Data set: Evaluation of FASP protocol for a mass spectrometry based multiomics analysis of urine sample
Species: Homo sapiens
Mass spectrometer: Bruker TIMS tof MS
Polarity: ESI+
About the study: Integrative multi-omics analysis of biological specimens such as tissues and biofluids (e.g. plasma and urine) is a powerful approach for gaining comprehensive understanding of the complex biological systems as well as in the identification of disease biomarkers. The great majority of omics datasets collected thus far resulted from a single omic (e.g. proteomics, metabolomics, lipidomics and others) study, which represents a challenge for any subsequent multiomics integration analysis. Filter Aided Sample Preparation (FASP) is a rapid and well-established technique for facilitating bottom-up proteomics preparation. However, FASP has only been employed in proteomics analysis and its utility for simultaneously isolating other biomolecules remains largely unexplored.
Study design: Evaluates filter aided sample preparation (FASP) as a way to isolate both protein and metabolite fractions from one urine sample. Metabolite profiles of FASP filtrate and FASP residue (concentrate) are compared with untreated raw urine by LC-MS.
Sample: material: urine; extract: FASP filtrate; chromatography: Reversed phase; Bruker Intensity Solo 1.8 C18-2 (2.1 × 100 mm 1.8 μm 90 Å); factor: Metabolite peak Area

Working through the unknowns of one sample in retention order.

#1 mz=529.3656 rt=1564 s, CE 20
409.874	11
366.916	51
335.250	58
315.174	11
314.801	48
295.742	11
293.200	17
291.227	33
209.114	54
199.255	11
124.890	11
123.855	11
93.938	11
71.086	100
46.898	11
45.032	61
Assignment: Fragments with one fitting formula: 71.086 C5H11+, 45.032 C2H5O+.

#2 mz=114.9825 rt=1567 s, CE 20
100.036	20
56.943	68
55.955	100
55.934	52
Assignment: Reads as inorganic or metal-containing ion. Confidence 0.65.

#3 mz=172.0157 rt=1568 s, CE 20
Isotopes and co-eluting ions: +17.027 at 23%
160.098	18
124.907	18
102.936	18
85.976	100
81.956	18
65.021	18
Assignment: Reads as inorganic or metal-containing ion. Confidence 0.65.

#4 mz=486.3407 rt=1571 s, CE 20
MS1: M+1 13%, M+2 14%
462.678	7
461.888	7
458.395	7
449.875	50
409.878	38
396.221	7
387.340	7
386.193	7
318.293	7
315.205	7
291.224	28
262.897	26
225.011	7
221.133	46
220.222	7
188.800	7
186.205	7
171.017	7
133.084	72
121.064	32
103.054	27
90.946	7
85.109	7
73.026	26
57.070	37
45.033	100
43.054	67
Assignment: Ranked ion formulas (unconfirmed): C26H48NO7+ (58% of fragment height). Fragments with one fitting formula: 73.026 C3H5O2+, 57.070 C4H9+, 45.033 C2H5O+, 43.054 C3H7+.

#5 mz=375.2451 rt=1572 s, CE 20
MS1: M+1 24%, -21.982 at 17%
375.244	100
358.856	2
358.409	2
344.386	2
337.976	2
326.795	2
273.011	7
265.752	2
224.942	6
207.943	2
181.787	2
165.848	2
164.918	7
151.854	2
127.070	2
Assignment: Ion formula probably C21H36NaO4+. Another ion of the same compound would help confirm this.

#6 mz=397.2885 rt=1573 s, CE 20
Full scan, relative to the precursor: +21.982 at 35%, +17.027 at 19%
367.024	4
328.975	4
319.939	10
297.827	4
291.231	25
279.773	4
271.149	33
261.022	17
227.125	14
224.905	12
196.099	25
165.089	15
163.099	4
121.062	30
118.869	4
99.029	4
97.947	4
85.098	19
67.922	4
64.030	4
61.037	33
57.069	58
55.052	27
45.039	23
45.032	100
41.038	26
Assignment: Fragments with one fitting formula: 57.069 C4H9+, 45.032 C2H5O+, 41.038 C3H5+.

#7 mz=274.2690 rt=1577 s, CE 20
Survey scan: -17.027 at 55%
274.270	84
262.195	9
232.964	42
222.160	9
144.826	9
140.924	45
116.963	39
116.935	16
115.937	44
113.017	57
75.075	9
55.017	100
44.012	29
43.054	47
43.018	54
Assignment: Fragments with one fitting formula: 55.017 C3H3O+, 43.054 C3H7+, 43.018 C2H3O+.

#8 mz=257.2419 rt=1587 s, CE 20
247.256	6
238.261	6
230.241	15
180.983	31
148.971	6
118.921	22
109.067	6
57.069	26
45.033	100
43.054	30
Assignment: Fragments with one fitting formula: 57.069 C4H9+, 45.033 C2H5O+, 43.054 C3H7+. The spectrum may be mixed.

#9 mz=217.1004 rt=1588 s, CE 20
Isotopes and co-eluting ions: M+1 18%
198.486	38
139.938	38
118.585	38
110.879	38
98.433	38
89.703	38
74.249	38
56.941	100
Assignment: Reads as inorganic or metal-containing ion. This scan alone may not settle the call. Confidence 0.78.

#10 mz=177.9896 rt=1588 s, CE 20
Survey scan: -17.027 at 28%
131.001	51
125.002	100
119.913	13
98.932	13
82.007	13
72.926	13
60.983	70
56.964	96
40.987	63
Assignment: Reads as inorganic or metal-containing ion. Confidence 0.65.

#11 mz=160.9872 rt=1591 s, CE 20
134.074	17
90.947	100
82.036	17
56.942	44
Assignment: Reads as inorganic or metal-containing ion. Confidence 0.65.

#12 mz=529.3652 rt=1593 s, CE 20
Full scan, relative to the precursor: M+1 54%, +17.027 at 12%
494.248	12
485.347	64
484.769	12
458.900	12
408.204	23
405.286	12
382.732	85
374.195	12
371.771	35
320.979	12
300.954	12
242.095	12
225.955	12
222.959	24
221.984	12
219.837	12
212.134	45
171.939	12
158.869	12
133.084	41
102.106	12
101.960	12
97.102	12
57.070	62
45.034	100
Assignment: Fragments with one fitting formula: 97.102 C7H13+, 57.070 C4H9+, 45.034 C2H5O+.

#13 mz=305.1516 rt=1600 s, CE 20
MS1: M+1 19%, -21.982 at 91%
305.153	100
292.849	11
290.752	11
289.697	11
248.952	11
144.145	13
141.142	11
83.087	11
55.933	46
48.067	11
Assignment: Ion formula probably C16H26NaO2S+. Another ion of the same compound would help confirm this. Much of the strong signal is not assigned to this ion.

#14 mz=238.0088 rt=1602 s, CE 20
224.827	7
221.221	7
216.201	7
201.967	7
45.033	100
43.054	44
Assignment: Ion formula probably C9H8N3OS2+.

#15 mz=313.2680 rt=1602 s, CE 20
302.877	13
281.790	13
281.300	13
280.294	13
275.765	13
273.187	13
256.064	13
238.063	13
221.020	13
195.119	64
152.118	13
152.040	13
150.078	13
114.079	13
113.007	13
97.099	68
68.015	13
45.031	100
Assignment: Ion formula probably C19H37O3+. This scan alone may not settle the call. Much of the strong signal is not assigned to this ion.

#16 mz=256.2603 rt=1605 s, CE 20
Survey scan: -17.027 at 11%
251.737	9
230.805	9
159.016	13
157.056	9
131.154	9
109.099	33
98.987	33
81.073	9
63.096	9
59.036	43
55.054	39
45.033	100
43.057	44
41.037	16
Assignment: Fragments with one fitting formula: 55.054 C4H7+, 45.033 C2H5O+, 41.037 C3H5+.
